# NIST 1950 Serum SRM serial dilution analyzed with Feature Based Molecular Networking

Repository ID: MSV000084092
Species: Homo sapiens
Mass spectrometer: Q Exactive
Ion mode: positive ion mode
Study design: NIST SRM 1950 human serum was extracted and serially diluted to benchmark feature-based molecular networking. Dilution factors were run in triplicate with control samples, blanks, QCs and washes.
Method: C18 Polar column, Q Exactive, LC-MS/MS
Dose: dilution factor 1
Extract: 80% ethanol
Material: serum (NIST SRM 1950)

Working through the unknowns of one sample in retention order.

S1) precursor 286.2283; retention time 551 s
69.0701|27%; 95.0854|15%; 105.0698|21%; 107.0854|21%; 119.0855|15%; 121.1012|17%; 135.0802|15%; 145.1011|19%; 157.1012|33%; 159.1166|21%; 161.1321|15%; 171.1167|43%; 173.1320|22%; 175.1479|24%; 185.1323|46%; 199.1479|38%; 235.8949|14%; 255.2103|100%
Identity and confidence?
By mass alone: 173.1320 C13H17+, 171.1167 C13H15+, 161.1321 C12H17+, 159.1166 C12H15+, 157.1012 C12H13+, 145.1011 C11H13+, 121.1012 C9H13+, 119.0855 C9H11+, 107.0854 C8H11+, 105.0698 C8H9+, 95.0854 C7H11+, 69.0701 C5H9+.

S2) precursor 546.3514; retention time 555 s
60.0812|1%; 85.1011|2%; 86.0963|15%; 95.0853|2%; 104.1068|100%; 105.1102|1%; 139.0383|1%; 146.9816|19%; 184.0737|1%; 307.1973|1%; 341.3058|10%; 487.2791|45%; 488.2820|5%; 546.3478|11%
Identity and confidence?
Likely formula C26H54NO7P ([M+Na]+, ion C26H54NNaO7P+). Class: Glycerophospholipids. (p = 0.98).
Peak assignments: 546.3478 C26H54NNaO7P+ (precursor) | 487.2791 C23H45NaO7P+ (C3H9N lost) | 341.3058 C21H41O3+ | 146.9816 C2H5NaO4P+ | 104.1068 C5H14NO+ | 86.0963 C5H12N+

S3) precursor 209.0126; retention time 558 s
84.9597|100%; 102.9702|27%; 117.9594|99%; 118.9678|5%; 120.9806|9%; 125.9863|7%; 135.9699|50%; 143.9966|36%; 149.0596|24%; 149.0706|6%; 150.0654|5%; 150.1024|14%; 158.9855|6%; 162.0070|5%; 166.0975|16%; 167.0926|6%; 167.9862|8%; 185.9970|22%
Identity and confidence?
Reads as inorganic or metal-containing ion. (p = 0.80)

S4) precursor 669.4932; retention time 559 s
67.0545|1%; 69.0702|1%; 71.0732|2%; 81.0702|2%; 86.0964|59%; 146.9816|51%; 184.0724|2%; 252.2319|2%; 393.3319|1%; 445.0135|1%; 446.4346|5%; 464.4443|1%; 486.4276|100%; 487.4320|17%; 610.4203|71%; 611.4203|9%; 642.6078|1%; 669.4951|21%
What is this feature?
A weak lead: SM 30:1;O2, C35H71N2O6P, [M+Na]+. (p = 0.52).
Peak assignments: 669.4951 C35H71N2NaO6P+ (precursor) | 610.4203 C32H62NNaO6P+ (C3H9N lost) | 486.4276 C30H57NNaO2+ | 146.9816 C2H5NaO4P+ | 86.0964 C5H12N+

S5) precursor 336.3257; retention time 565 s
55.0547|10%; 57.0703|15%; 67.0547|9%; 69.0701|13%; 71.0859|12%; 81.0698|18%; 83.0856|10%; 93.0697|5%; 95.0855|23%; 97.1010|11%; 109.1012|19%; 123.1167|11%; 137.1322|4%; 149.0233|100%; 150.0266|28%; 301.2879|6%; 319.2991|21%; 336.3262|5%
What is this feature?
Ion formula probably C22H42NO+. (p = 0.66).
Peak assignments: 336.3262 C22H42NO+ (precursor) | 319.2991 C22H39O+ (NH3 lost) | 301.2879 C22H37+ (H2O + NH3 lost) | 137.1322 C10H17+ | 123.1167 C9H15+ | 109.1012 C8H13+ | 97.1010 C7H13+ | 95.0855 C7H11+ | 93.0697 C7H9+ | 83.0856 C6H11+ | 81.0698 C6H9+ | 71.0859 C5H11+ | 69.0701 C5H9+ | 67.0547 C5H7+ | 57.0703 C4H9+ | 55.0547 C4H7+

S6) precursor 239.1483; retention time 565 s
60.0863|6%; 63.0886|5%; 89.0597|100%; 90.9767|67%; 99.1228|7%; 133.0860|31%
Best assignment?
Likely pentaethylene glycol, OCCOCCOCCOCCOCCO or a close isomer (C10H22O6, [M+H]+). Class: Organooxygen compounds. (p = 0.80).
Ranked candidates for C10H22O6 [M+H]+: 0.43 pentaethylene glycol, OCCOCCOCCOCCOCCO | 0.57 something else
Peak assignments: 133.0860 C6H13O3+ | 89.0597 C4H9O2+

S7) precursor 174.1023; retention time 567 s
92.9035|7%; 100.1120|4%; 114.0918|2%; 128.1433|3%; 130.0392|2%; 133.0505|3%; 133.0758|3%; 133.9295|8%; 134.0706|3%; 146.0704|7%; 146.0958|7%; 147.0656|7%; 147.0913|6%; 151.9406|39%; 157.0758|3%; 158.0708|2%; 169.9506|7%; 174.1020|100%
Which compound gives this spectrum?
Ion formula probably C10H12N3+. This spectrum alone may not be enough to confirm it.

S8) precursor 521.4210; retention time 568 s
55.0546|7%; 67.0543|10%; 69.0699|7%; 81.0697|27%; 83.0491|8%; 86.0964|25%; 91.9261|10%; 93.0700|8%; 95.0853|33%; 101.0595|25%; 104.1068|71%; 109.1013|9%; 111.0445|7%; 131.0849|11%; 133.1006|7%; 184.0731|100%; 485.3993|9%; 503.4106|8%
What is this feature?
By mass alone: 133.1006 C10H13+, 131.0849 C10H11+, 111.0445 C6H7O2+, 109.1013 C8H13+, 104.1068 C5H14NO+, 101.0595 C5H9O2+, 95.0853 C7H11+, 93.0700 C7H9+, 86.0964 C5H12N+, 83.0491 C5H7O+, 81.0697 C6H9+, 69.0699 C5H9+, 67.0543 C5H7+, 55.0546 C4H7+. Commonly read as 104.1068 (choline), though other structures fit.

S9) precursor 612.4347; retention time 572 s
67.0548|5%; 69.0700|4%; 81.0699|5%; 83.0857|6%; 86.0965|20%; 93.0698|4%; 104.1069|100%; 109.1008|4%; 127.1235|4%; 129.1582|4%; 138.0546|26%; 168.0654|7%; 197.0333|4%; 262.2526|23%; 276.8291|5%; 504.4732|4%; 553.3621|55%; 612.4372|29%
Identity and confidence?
Mass differences fit C3H9N to 553.3621. By mass alone: 168.0654 C8H10NO3+, 138.0546 C7H8NO2+, 104.1069 C5H14NO+, 86.0965 C5H12N+, 83.0857 C6H11+. Commonly read as 104.1069 (choline), 86.0965 (leucine or isoleucine immonium), though other structures fit.

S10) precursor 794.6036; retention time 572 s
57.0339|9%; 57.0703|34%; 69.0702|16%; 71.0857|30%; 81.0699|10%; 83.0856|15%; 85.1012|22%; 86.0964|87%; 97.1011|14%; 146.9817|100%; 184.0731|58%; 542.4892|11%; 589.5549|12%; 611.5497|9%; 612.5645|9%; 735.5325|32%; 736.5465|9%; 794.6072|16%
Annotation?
Mass differences fit C3H9N to 735.5325. By mass alone: 97.1011 C7H13+, 86.0964 C5H12N+, 85.1012 C6H13+, 83.0856 C6H11+, 81.0699 C6H9+, 71.0857 C5H11+, 69.0702 C5H9+, 57.0703 C4H9+, 57.0339 C3H5O+. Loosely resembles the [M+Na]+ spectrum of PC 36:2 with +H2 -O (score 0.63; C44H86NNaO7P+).

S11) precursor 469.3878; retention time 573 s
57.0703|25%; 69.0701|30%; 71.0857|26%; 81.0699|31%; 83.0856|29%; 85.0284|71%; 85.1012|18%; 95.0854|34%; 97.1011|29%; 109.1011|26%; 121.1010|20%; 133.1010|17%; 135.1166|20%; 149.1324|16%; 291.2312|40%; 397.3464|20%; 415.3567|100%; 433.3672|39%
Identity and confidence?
Mass differences fit 2 H2O to 433.3672, 3 H2O to 415.3567. Ranked ion formulas (unconfirmed): C28H53O5+ (94% of fragment height). If right, neutral C28H52O5, [M+H]+. If C28H53O5+: main product ions: 433.3672 C28H49O3+, 415.3567 C28H47O2+, 397.3464 C28H45O+, 149.1324 C11H17+, 135.1166 C10H15+, 133.1010 C10H13+, 121.1010 C9H13+, 109.1011 C8H13+, 97.1011 C7H13+, 95.0854 C7H11+, 85.1012 C6H13+, 85.0284 C4H5O2+, 83.0856 C6H11+, 81.0699 C6H9+, 71.0857 C5H11+, 69.0701 C5H9+, 57.0703 C4H9+.

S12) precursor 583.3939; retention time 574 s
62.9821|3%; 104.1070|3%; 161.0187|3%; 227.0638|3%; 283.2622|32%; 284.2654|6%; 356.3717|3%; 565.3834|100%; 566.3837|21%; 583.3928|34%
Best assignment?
Mass differences fit H2O to 565.3834. Ranked ion formulas (unconfirmed): C31H55N2O8+ (67% of fragment height). If right, neutral C31H54N2O8, [M+H]+. If C31H55N2O8+: fragments: 565.3834 C31H53N2O7+, 283.2622 C18H35O2+.

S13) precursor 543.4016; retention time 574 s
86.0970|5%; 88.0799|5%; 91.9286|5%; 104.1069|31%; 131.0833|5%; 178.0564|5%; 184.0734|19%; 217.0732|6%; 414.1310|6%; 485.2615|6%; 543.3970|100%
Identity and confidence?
By mass alone: 104.1069 C5H14NO+, 86.0970 C5H12N+. Commonly read as 104.1069 (choline), though other structures fit.

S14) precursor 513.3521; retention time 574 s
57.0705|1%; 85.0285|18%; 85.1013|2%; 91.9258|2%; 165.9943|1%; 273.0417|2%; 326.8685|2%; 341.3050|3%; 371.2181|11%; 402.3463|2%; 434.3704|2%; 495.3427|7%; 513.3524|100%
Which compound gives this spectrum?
Mass differences fit H2O to 495.3427. Ranked ion formulas (unconfirmed): C27H49N2O7+ (77% of fragment height). If right, neutral C27H48N2O7, [M+H]+. If C27H49N2O7+: fragments: 495.3427 C27H47N2O6+, 371.2181 C18H31N2O6+, 341.3050 C21H41O3+, 85.1013 C6H13+, 85.0285 C4H5O2+, 57.0705 C4H9+.

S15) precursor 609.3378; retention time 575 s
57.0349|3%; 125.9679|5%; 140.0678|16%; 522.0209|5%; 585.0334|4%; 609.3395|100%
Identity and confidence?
Ion formula probably C34H50NaO8+. This ion alone may not settle the call.

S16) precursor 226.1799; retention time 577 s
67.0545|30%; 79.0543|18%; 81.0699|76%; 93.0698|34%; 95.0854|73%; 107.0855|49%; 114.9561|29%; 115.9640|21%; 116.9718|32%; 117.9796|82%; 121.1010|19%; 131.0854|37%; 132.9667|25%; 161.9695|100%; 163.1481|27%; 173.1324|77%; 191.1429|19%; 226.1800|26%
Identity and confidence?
Ion formula probably C13H24NO2+. (p = 0.88).
Peak assignments: 226.1800 C13H24NO2+ (precursor) | 191.1429 C13H19O+ (H2O + NH3 lost) | 173.1324 C13H17+ (2 H2O + NH3 lost) | 163.1481 C12H19+ (CH5NO2 lost) | 131.0854 C10H11+ (C3H13NO2 lost) | 121.1010 C9H13+ | 107.0855 C8H11+ | 95.0854 C7H11+ | 93.0698 C7H9+ | 81.0699 C6H9+ | 79.0543 C6H7+ | 67.0545 C5H7+

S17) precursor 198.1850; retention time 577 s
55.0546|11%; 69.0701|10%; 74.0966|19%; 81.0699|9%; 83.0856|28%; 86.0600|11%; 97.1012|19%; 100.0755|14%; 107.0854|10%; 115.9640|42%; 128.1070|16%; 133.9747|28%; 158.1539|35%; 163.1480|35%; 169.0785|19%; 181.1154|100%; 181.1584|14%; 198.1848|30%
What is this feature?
The ion is C12H24NO+. May be an in-source fragment. (p = 0.98).
Peak assignments: 198.1848 C12H24NO+ (precursor) | 181.1584 C12H21O+ (NH3 lost) | 163.1480 C12H19+ (H2O + NH3 lost) | 158.1539 C9H20NO+ (C3H4 lost) | 128.1070 C7H14NO+ (C5H10 lost) | 107.0854 C8H11+ (C4H13NO lost) | 100.0755 C5H10NO+ (C7H14 lost) | 97.1012 C7H13+ | 86.0600 C4H8NO+ | 83.0856 C6H11+ | 81.0699 C6H9+ | 74.0966 C4H12N+ | 69.0701 C5H9+ | 55.0546 C4H7+

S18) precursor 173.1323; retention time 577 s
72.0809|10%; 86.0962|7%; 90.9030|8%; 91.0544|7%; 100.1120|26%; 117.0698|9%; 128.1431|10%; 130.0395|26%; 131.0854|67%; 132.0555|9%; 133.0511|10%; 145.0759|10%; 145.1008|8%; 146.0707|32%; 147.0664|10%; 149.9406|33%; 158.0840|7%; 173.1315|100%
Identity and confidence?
Mass differences fit C2H4 to 145.1008, C3H6 to 131.0854, C4H8 to 117.0698. By mass alone: 145.1008 C11H13+, 131.0854 C10H11+, 117.0698 C9H9+, 91.0544 C7H7+.

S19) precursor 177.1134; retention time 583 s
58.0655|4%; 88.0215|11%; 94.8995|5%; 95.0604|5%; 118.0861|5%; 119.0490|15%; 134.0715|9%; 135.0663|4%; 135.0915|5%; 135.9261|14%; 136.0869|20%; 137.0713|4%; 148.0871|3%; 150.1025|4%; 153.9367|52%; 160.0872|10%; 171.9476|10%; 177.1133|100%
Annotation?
The ion is C9H13N4+. This ion alone may not settle the call.

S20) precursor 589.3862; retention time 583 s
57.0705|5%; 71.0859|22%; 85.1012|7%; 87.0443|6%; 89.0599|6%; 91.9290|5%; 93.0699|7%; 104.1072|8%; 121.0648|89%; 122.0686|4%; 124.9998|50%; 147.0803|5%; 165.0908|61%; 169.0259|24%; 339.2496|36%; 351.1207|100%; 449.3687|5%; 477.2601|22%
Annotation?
Likely formula C31H57O8P ([M+H]+, ion C31H58O8P+). (p = 0.81).
Peak assignments: 477.2601 C23H42O8P+ | 351.1207 C14H24O8P+ | 169.0259 C4H10O5P+ | 165.0908 C10H13O2+ | 147.0803 C10H11O+ | 124.9998 C2H6O4P+ | 121.0648 C8H9O+ | 93.0699 C7H9+ | 87.0443 C4H7O2+ | 85.1012 C6H13+ | 71.0859 C5H11+ | 57.0705 C4H9+

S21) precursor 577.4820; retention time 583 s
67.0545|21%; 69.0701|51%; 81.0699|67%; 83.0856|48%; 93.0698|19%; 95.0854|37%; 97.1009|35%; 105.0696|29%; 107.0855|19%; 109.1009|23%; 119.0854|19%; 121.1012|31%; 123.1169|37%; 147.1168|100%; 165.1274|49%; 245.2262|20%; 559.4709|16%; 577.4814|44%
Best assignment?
Ion formula probably C36H65O5+. This spectrum alone may not be enough to confirm it. (p = 0.73).
Peak assignments: 577.4814 C36H65O5+ (precursor) | 559.4709 C36H63O4+ (H2O lost) | 245.2262 C18H29+ | 165.1274 C11H17O+ | 147.1168 C11H15+ | 123.1169 C9H15+ | 121.1012 C9H13+ | 119.0854 C9H11+ | 109.1009 C8H13+ | 107.0855 C8H11+ | 105.0696 C8H9+ | 97.1009 C7H13+ | 95.0854 C7H11+ | 93.0698 C7H9+ | 83.0856 C6H11+ | 81.0699 C6H9+ | 69.0701 C5H9+ | 67.0545 C5H7+

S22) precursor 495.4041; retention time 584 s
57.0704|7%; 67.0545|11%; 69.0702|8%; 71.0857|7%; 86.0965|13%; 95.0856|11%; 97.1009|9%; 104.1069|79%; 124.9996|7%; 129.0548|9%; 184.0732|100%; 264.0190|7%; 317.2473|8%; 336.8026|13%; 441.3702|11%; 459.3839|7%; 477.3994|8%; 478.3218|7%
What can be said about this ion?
By mass alone: 129.0548 C6H9O3+, 104.1069 C5H14NO+, 97.1009 C7H13+, 95.0856 C7H11+, 86.0965 C5H12N+, 71.0857 C5H11+, 69.0702 C5H9+, 67.0545 C5H7+, 57.0704 C4H9+. Commonly read as 104.1069 (choline), though other structures fit.

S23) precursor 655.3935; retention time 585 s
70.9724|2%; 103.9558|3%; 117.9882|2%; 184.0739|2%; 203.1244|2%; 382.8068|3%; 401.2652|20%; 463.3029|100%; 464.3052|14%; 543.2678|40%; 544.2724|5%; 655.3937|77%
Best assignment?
Likely formula C33H61O9P ([M+Na]+, ion C33H61NaO9P+). This ion alone may not settle the call. (p = 0.85).
Peak assignments: 655.3937 C33H61NaO9P+ (precursor) | 543.2678 C25H45NaO9P+ | 463.3029 C25H44NaO6+

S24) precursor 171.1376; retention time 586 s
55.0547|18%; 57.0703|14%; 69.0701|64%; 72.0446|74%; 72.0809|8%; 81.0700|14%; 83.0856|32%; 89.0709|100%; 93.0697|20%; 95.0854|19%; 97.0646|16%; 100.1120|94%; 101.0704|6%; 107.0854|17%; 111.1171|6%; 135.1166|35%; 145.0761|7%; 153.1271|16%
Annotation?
The ion is C10H19O2+.

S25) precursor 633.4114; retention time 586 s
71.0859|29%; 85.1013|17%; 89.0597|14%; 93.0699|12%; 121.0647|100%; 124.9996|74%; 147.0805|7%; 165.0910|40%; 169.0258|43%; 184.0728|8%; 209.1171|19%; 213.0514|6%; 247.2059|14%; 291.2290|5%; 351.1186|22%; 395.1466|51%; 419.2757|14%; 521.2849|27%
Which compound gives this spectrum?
Likely formula C33H61O9P ([M+H]+, ion C33H62O9P+). (p = 0.85).
Peak assignments: 521.2849 C25H46O9P+ | 395.1466 C16H28O9P+ | 351.1186 C14H24O8P+ | 247.2059 C17H27O+ | 213.0514 C6H14O6P+ | 209.1171 C12H17O3+ | 169.0258 C4H10O5P+ | 165.0910 C10H13O2+ | 147.0805 C10H11O+ | 124.9996 C2H6O4P+ | 121.0647 C8H9O+ | 93.0699 C7H9+ | 85.1013 C6H13+ | 71.0859 C5H11+
